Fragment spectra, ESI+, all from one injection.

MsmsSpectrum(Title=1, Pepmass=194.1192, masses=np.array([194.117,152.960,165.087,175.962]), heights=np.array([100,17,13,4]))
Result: Best ion formula, uncertain: C11H16NO2+. This scan alone may not settle the call. It comes off at 2.4 min.

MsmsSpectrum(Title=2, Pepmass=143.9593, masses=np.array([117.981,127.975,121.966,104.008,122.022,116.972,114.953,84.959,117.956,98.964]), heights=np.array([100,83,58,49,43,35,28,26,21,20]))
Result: Reads as inorganic or metal-containing ion. This scan alone may not settle the call. It comes off at 10.0 min.

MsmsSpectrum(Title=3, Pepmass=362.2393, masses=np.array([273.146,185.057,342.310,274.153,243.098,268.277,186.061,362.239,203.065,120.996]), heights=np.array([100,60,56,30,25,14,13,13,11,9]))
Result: Unknown. It comes off at 7.8 min.

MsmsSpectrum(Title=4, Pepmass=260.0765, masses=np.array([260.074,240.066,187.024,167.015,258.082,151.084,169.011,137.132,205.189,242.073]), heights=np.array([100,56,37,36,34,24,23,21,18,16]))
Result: Losses from the precursor: C3H9NO2 to 169.011. It comes off at 3.9 min.

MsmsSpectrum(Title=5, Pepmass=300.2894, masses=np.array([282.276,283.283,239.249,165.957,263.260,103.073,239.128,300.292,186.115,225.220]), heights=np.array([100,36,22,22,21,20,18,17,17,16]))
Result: Likely formula C18H37NO2 ([M+H]+, ion C18H38NO2+). Some main peaks are unassigned, so the spectrum may be mixed. It comes off at 5.3 min.

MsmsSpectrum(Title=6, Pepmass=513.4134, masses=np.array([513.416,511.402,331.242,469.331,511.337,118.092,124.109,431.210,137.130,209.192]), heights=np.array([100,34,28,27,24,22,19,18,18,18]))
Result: Unknown. It comes off at 8.5 min.

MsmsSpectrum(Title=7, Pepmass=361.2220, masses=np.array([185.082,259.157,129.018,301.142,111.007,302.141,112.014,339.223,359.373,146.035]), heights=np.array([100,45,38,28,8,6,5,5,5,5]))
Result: Composition C18H33O7+; not identified further. This scan alone may not settle the call. It comes off at 6.2 min.

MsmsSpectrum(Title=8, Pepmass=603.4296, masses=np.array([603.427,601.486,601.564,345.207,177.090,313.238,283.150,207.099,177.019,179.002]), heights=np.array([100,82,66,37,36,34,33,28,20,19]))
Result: Unassigned. It comes off at 8.9 min.

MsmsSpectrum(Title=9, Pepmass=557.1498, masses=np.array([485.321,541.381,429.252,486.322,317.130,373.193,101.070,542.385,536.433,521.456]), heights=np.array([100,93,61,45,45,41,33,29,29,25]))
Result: By mass alone: 101.070 C4H9N2O+. It comes off at 8.7 min.

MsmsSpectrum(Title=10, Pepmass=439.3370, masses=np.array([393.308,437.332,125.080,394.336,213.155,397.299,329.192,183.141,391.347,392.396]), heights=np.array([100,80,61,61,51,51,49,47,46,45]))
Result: Not annotated. It comes off at 8.2 min.

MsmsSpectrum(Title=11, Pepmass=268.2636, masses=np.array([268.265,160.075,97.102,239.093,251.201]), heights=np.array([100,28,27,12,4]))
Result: Best ion formula, uncertain: C17H34NO+. It comes off at 8.7 min.

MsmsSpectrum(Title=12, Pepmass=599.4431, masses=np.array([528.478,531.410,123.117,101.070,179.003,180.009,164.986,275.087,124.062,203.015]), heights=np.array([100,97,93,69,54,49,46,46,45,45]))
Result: By mass alone: 123.117 C9H15+, 101.070 C4H9N2O+. It comes off at 9.1 min.

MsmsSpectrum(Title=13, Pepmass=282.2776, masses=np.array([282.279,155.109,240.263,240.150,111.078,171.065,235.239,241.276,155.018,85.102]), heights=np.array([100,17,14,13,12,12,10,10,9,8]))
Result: Best ion formula, uncertain: C18H36NO+. This scan alone may not settle the call. It comes off at 9.0 min.

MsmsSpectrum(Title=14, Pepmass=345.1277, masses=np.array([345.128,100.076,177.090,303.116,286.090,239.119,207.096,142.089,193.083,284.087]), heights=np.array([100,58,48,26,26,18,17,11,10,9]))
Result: Losses from the precursor: C2H2O to 303.116. Formula candidates: C12H22N2NaO8+ (score 0.22, explains 61%). It comes off at 3.6 min.

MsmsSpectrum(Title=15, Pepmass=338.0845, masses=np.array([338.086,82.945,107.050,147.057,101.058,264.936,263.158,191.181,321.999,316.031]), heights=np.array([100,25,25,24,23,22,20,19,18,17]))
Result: By mass alone: 107.050 C7H7O+. It comes off at 4.0 min.

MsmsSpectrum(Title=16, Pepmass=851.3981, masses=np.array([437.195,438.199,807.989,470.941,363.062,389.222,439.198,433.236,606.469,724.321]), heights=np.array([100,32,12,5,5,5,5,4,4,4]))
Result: Best ion formula, uncertain: C48H60NaO12+. This scan alone may not settle the call. It comes off at 5.2 min.

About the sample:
Sample origin: Homo sapiens
Acquired on: maXis
Sample metadata: dentition stage: Mixed; material: saliva; clinical group: healthy, caries free; method: C18 reverse phase, ESI positive, maXis; extract: methanol-water (4:1)
Project: Children Saliva
Tags: Saliva Childhood Caries Health
